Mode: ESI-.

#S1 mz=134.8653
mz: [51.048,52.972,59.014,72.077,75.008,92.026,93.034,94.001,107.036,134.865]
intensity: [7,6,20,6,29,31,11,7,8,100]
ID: No annotation. It comes off at 14.8 min. Energy setting: 35.

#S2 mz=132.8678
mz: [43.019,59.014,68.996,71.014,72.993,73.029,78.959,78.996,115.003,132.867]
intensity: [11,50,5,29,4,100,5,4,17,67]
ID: No confident match or formula. It comes off at 14.8 min. Energy setting: 35.

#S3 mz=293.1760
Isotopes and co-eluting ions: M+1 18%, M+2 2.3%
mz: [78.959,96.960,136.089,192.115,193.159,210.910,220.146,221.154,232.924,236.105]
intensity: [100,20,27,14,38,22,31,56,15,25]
assignment: [null,null,"C9H12O-•","C12H16O2-•","C13H21O-",null,"C14H20O2-•","C14H21O2-",null,"C13H16O4-•"]
ID: Ion C17H25O4-, likely [M-H]- of C17H26O4; structure open. It comes off at 14.8 min. Energy setting: 35.
Possible structures for C17H26O4 [M-H]- (probability): CC(C)(C)C1=CC(O)(CCC(=O)O)C=C(C(C)(C)C)C1=O (0.26); 2-(3,5-ditert-butyl-4-hydroxyphenoxy)propanoic acid, CC(Oc1cc(C(C)(C)C)c(O)c(C(C)(C)C)c1)C(=O)O (0.03); not listed (0.71)

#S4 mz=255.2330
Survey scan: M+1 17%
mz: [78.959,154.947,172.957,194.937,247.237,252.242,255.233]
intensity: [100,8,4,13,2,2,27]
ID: Ion formula probably C16H31O2-. Some main peaks are unassigned, so the spectrum may be mixed. It comes off at 14.8 min. Energy setting: 35.

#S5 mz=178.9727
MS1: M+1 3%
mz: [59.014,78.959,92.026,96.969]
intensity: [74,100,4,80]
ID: Reads as salt cluster ion (C2H5O6PNa-). It comes off at 14.8 min. Energy setting: 35.

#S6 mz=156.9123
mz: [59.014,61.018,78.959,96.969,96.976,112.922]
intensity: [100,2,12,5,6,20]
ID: No annotation. The spectrum may be mixed. It comes off at 14.8 min. Energy setting: 35.

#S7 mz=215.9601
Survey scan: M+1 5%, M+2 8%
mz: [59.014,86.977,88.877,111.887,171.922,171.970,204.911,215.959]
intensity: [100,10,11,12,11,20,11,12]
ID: Likely inorganic or metal-containing ion. It comes off at 14.8 min. Energy setting: 35.

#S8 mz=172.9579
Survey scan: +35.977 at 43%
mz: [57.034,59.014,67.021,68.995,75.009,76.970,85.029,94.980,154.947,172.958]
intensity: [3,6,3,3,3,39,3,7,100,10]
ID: Likely inorganic or metal-containing ion. It comes off at 14.8 min. Energy setting: 35.

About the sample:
Species: Homo sapiens
Instrument: Thermo Orbitrap Fusion Lumos Tribrid
Preparation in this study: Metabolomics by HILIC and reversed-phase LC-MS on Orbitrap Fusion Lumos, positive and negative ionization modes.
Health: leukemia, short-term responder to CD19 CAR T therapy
Treatment: rapamycin (mTOR inhibitor)
Material: CAR-T cells
Method: HILIC negative mode
Project: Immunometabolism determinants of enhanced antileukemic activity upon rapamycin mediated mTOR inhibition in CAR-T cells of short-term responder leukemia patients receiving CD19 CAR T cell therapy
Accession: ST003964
